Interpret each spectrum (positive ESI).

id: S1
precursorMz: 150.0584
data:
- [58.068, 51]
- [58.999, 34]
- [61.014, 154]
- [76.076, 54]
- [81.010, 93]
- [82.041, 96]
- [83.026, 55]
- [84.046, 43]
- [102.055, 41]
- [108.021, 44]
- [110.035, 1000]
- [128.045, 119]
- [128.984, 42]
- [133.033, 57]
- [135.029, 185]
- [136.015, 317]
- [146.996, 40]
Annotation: Best ion formula, uncertain: C5H12NO2S+. Some main peaks are unassigned, so the spectrum may be mixed. Retention 0.3 min.

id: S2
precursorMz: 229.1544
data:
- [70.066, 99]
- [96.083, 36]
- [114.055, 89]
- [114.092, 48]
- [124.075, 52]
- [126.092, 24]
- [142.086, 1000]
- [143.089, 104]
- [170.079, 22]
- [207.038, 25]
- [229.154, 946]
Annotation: [M]+ of C11H21N2O3; best candidate, uncertain: Tmap, CC(C(=O)N1CCCC1C(=O)[O-])[N+](C)(C)C. Retention 0.4 min.
Peak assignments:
  70.066 = C4H8N+ (C7H13NO3 lost)
  114.055 = C5H8NO2+ (C6H13NO lost)
  114.092 = C6H12NO+ (C5H9NO2 lost)
  124.075 = C7H10NO+ (C4H11NO2 lost)
  142.086 = C7H12NO2+ (C4H9NO lost)
  229.154 = C11H21N2O3+ precursor
Ranked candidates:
  0.69 Tmap, CC(C(=O)N1CCCC1C(=O)[O-])[N+](C)(C)C as [M]+
  0.03 C[N+](C)(C)CCC(=O)N1CCCC1C(=O)O as [M]+ (in silico)
  0.28 other

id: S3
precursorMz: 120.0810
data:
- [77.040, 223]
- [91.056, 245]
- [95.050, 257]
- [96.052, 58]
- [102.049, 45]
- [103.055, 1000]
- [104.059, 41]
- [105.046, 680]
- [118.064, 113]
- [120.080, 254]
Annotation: Ion formula C8H10N+; adduct and structure open. A better scan would help confirm this. Retention 0.5 min.

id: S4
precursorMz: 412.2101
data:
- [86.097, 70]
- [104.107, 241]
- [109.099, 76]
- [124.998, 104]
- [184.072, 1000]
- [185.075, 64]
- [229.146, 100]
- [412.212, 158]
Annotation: Ion formula C17H35NO8P+; adduct and structure open. A better scan would help confirm this. Retention 3.5 min.

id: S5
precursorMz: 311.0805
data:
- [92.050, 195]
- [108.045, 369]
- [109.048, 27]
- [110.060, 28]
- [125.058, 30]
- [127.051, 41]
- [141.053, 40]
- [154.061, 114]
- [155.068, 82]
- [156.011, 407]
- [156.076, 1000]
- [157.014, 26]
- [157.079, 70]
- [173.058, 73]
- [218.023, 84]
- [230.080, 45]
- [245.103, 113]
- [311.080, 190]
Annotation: Likely Sulfadimethoxine, COc1cc(NS(=O)(=O)c2ccc(N)cc2)nc(OC)n1 (C12H14N4O4S, [M+H]+). Likely class: Benzene and substituted derivatives. Retention 4.4 min.
Peak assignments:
  92.050 = C6H6N+ (piece *c1ccc(N)cc1)
  108.045 = C6H6NO+
  127.051 = C5H7N2O2+ (C7H8N2O2S lost)
  154.061 = C6H8N3O2+ (piece *Nc1cc(OC)nc(OC)n1)
  156.011 = C6H6NO2S+ (piece *S(=O)(=O)c1ccc(N)cc1)
  156.076 = C6H10N3O2+ (piece *Nc1cc(OC)nc(OC)n1)
  218.023 = C6H8N3O4S+ (piece *S(=O)(=O)Nc1cc(OC)nc(OC)n1)
  245.103 = C12H13N4O2+ (H2O2S lost)
  311.080 = C12H15N4O4S+ precursor
Ranked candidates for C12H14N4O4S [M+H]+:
  0.79 Sulfadimethoxine, COc1cc(NS(=O)(=O)c2ccc(N)cc2)nc(OC)n1
  0.09 sulphamoprine, COc1cc(OC)nc(NS(=O)(=O)c2ccc(N)cc2)n1
  0.05 Sulfadoxine, COc1ncnc(NS(=O)(=O)c2ccc(N)cc2)c1OC
  0.07 other

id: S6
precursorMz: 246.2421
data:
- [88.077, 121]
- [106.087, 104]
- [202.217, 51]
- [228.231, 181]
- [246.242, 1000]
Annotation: Ion formula C14H32NO2+; adduct and structure open. A better scan would help confirm this. Retention 5.1 min.

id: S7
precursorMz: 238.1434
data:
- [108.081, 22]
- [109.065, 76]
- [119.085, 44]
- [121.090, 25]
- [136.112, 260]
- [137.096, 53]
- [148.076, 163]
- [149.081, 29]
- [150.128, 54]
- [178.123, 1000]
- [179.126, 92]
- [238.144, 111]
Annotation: Ion C13H20NO3+, likely [M+H]+ of C13H19NO3; structure open. Retention 5.4 min.
Peak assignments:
  109.065 = C7H9O+ (C6H11NO2 lost)
  119.085 = C9H11+ (C4H9NO3 lost)
  136.112 = C9H14N+ (C4H6O3 lost)
  137.096 = C9H13O+ (C4H7NO2 lost)
  148.076 = C9H10NO+ (C4H10O2 lost)
  150.128 = C10H16N+ (C3H4O3 lost)
  178.123 = C11H16NO+ (C2H4O2 lost)
  238.144 = C13H20NO3+ precursor

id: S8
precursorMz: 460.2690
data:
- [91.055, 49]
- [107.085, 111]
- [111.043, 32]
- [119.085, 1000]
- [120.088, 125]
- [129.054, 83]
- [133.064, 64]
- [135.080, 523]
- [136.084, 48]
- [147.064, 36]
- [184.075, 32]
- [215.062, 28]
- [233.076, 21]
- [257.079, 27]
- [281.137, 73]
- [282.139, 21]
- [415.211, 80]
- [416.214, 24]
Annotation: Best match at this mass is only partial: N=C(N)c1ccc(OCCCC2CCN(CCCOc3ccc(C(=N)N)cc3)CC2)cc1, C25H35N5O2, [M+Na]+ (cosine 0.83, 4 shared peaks). Fragments with one fitting formula: 119.085 C9H11+, 107.085 C8H11+. Retention 6.3 min.

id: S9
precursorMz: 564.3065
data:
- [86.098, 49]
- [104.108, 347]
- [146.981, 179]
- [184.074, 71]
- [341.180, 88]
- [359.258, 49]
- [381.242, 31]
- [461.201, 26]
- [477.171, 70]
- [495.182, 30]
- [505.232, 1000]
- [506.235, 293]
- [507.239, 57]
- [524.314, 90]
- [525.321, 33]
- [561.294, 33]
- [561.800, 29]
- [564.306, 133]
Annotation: Probably LPC 20:5, C28H48NO7P, as [M+Na]+. Retention 6.5 min.
Peak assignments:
  104.108 = C5H14NO+
  146.981 = C2H5NaO4P+
  359.258 = C23H35O3+
  505.232 = C25H39NaO7P+ (C3H9N lost)
  524.314 = C28H47NO6P+ (HNaO lost)
  564.306 = C28H48NNaO7P+ precursor

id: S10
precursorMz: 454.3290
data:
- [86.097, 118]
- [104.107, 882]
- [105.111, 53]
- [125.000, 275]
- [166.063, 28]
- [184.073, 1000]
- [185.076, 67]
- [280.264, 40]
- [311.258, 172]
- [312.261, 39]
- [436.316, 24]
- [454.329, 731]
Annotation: Probably LPC O-14:0, C22H48NO6P, as [M+H]+. Retention 6.6 min.
Peak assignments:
  86.097 = C5H12N+
  104.107 = C5H14NO+
  125.000 = C2H6O4P+
  311.258 = C19H35O3+ (C3H14NO3P lost)
  454.329 = C22H49NO6P+ precursor

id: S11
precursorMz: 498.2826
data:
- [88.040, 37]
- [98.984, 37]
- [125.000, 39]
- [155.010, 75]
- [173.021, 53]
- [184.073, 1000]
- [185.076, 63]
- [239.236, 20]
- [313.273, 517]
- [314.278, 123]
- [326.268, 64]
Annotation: Tentatively the lipid LPS 16:0 (C22H44NO9P, [M+H]+). Retention 6.9 min.
Peak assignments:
  155.010 = C3H8O5P+
  173.021 = C3H10O6P+
  313.273 = C19H37O3+ (C3H8NO6P lost)
  326.268 = C19H36NO3+ (C3H9O6P lost)

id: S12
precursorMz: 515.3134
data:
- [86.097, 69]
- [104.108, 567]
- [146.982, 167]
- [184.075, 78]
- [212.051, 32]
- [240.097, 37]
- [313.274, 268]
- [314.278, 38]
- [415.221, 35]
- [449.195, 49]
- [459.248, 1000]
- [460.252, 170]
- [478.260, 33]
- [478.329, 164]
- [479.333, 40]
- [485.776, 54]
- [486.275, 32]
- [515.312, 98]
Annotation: Fragments with one fitting formula: 104.108 C5H14NO+, 86.097 C5H12N+. Possible markers: 104.108 (choline). Retention 7.0 min.

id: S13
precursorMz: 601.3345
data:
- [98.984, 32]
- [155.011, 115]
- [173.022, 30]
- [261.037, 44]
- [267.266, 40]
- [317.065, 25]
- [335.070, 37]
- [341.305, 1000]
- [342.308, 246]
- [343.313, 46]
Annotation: Probably LPI 18:0, C27H53O12P, as [M+H]+. Retention 7.4 min.
Peak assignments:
  155.011 = C3H8O5P+
  261.037 = C6H14O9P+
  341.305 = C21H41O3+

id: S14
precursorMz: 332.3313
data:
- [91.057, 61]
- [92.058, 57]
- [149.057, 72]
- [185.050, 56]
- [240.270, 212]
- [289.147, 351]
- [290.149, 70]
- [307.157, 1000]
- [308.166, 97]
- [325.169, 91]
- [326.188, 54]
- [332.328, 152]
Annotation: Best ion formula, uncertain: C23H42N+. Some main peaks are unassigned, so the spectrum may be mixed. Retention 7.6 min.

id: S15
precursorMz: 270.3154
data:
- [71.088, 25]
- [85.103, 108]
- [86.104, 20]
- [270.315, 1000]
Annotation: Ion formula C18H40N+; adduct and structure open. Retention 7.8 min.

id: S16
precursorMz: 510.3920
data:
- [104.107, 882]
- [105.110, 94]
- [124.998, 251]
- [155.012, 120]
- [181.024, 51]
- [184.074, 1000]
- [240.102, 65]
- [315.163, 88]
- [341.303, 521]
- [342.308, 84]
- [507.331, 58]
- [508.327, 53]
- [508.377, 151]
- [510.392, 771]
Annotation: Ion C26H57NO6P+, likely [M+H]+ of C26H56NO6P; structure open. Likely class: Glycerophospholipids. A better scan would help confirm this. Retention 7.8 min.
Peak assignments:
  104.107 = C5H14NO+
  510.392 = C26H57NO6P+ precursor

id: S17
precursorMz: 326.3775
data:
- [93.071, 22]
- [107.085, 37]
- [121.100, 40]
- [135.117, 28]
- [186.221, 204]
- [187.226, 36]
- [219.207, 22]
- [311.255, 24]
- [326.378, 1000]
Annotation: Best ion formula, uncertain: C22H48N+. Retention 7.9 min.

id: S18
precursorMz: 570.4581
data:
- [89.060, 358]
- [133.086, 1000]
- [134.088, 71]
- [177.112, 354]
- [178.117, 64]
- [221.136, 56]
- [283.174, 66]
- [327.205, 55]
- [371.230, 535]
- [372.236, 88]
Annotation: Ion C29H64NO9+, likely [M+NH4]+ of C29H60O9; structure open. Likely class: Organooxygen compounds. A better scan would help confirm this. Retention 8.1 min.
Peak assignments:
  89.060 = C4H9O2+
  133.086 = C6H13O3+
  177.112 = C8H17O4+
  371.230 = C16H35O9+ (C13H29N lost)
Ranked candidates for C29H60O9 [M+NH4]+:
  0.13 CCCCCCCCCCCCCOCCOCCOCCOCCOCCOCCOCCOCCO
  0.04 CC(C)CCCCCCCCCCOCCOCCOCCOCCOCCOCCOCCOCCO
  0.83 other

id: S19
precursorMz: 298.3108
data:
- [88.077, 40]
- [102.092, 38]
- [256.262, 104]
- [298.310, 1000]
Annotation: Ion C19H40NO+, likely [M+H]+ of C19H39NO; structure open. Retention 9.3 min.
Peak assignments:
  102.092 = C5H12NO+ (C14H28 lost)
  256.262 = C16H34NO+ (C3H6 lost)
  298.310 = C19H40NO+ precursor
Ranked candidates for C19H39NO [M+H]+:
  0.23 Hexadecanoic acid propylamide, CCCCCCCCCCCCCCCC(=O)NCCC
  0.13 Palmitoylisopropylamide, CCCCCCCCCCCCCCCC(=O)NC(C)C
  0.64 other

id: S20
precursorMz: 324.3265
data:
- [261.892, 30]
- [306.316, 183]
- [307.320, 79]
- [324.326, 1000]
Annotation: Ion C21H42NO+, likely [M+H]+ of C21H41NO; structure open. Retention 9.6 min.
Peak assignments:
  306.316 = C21H40N+ (H2O lost)
  324.326 = C21H42NO+ precursor

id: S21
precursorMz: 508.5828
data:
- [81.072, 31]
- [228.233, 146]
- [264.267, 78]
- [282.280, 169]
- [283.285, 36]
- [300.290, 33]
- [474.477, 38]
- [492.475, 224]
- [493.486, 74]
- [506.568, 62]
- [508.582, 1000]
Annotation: Best ion formula, uncertain: C35H74N+. A better scan would help confirm this. Retention 10.5 min.

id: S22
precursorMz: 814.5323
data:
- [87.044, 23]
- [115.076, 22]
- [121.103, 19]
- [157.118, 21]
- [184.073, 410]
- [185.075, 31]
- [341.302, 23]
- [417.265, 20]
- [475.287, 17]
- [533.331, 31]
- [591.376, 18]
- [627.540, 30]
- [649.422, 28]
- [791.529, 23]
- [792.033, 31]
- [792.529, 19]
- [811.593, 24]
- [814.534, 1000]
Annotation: Best ion formula, uncertain: C45H78NNaO8P+. Another ion of the same compound would help confirm this. Retention 10.6 min.
Peak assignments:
  87.044 = C4H7O2+
  115.076 = C6H11O2+
  417.265 = C25H37O5+
  814.534 = C45H78NNaO8P+ precursor

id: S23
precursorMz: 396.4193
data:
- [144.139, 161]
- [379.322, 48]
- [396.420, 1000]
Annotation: Ion formula C26H54NO+; adduct and structure open. Retention 10.9 min.
Peak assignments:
  144.139 = C8H18NO+
  396.420 = C26H54NO+ precursor
Ranked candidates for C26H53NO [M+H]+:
  0.20 N-octadecyloctanamide, CCCCCCCCCCCCCCCCCCNC(=O)CCCCCCC
  0.04 CCCCCCCCCCCCCCCCCCNC(=O)C(CCC)CCC (in silico)
  0.76 other

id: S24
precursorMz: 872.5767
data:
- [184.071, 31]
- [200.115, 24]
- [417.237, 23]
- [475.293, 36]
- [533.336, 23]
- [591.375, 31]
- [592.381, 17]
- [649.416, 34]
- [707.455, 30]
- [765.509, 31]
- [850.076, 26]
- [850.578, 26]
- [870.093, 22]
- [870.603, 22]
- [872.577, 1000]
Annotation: Best ion formula, uncertain: C50H83NO9P+. A better scan would help confirm this. Retention 11.0 min.

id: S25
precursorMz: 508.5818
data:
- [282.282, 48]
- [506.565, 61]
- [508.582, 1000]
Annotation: Ion formula C35H74N+; adduct and structure open. A better scan would help confirm this. Retention 11.3 min.

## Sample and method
Source given for the study: food metagenome
Acquired on: maXis
Method: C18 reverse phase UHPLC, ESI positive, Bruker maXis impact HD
Extract: ethanol-water (19:1)
Setting: solid material, frozen
Material: Smelt_raw
Study: GFOP - Food - Beverage - Data set 1
